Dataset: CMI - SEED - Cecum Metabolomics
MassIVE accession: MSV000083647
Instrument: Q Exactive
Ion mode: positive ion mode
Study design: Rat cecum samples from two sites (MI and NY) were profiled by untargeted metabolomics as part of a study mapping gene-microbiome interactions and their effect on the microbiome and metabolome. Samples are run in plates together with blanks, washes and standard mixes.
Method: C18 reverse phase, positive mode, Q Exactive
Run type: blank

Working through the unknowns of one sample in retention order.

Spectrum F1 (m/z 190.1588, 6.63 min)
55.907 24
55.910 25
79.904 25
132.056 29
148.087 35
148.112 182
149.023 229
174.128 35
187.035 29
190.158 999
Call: Ion formula C13H20N+; adduct and structure open.

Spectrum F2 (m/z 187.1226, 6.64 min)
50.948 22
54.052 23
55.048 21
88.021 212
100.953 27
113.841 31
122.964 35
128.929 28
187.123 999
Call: Best ion formula, uncertain: C12H15N2+. A better scan would help confirm this.

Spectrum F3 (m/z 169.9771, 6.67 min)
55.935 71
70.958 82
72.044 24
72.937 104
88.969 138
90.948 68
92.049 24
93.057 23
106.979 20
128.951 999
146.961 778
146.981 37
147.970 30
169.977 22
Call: Reads as inorganic or metal-containing ion. (p = 0.80)

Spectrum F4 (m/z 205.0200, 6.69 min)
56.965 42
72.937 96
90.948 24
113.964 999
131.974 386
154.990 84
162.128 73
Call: Reads as inorganic or metal-containing ion. (p = 0.80)

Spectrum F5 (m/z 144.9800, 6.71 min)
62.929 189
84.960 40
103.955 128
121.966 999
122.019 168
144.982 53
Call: Reads as inorganic or metal-containing ion. (p = 0.80)

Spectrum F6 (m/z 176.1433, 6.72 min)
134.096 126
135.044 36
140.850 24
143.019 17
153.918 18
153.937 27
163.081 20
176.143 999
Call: Ion formula C12H18N+; adduct and structure open.

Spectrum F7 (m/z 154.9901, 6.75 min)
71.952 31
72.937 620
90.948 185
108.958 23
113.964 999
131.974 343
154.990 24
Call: Reads as inorganic or metal-containing ion. (p = 0.80)

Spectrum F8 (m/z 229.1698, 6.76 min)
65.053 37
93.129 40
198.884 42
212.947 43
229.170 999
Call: Best ion formula, uncertain: C15H21N2+. A better scan would help confirm this.

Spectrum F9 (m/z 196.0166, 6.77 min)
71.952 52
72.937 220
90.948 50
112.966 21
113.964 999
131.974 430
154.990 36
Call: Reads as inorganic or metal-containing ion. (p = 0.80)

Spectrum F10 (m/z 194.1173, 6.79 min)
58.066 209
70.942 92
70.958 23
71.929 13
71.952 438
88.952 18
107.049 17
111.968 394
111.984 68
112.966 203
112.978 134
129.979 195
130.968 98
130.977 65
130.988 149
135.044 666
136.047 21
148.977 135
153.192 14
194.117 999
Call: Ion C11H16NO2+, likely [M]+ of C11H16NO2; structure open.

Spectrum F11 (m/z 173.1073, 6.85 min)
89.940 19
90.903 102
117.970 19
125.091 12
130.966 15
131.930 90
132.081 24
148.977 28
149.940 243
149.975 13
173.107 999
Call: Reads as inorganic or metal-containing ion. (p = 0.80)

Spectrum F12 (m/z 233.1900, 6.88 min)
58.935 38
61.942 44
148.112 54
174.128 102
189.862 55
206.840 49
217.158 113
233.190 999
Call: Best ion formula, uncertain: C16H25O+.

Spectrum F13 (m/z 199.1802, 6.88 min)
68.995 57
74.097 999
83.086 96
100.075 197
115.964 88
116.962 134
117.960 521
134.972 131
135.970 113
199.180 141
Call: Ion C11H23N2O+, likely [M+H]+ of C11H22N2O; structure open. Likely class: Organic carbonic acids and derivatives. (p = 0.76).
Chance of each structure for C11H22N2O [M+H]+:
- 3-cyclohexyl-1,1-diethylurea, CCN(CC)C(=O)NC1CCCCC1 (49%)
- none of these (51%)
Assigned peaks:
- m/z 199.180 C11H23N2O+ precursor
- m/z 100.075 C5H10NO+
- m/z 83.086 C6H11+
- m/z 74.097 C4H12N+

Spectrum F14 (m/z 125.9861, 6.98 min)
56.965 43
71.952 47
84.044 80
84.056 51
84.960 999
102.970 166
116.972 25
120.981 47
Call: Reads as calcium adduct ion (CaC3H4NO2+). (p = 0.65)

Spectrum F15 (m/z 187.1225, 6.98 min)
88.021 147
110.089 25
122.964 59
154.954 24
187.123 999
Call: Best ion formula, uncertain: C12H15N2+. A better scan would help confirm this.

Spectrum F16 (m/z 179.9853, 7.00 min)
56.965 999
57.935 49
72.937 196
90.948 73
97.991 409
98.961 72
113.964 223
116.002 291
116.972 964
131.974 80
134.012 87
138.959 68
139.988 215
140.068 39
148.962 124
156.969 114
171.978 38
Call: Reads as inorganic or metal-containing ion. (p = 0.80)

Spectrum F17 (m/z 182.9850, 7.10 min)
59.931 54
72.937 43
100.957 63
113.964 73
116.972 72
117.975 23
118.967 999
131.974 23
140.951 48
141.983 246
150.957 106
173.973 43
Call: Reads as inorganic or metal-containing ion. (p = 0.80)

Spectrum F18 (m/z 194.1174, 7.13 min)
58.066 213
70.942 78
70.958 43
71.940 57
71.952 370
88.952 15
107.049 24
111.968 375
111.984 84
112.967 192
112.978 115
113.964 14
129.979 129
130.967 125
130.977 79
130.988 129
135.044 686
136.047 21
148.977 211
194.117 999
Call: Ion C11H16NO2+, likely [M]+ of C11H16NO2; structure open.

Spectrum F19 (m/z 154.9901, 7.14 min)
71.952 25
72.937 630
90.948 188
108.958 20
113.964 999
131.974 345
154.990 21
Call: Reads as inorganic or metal-containing ion. (p = 0.80)
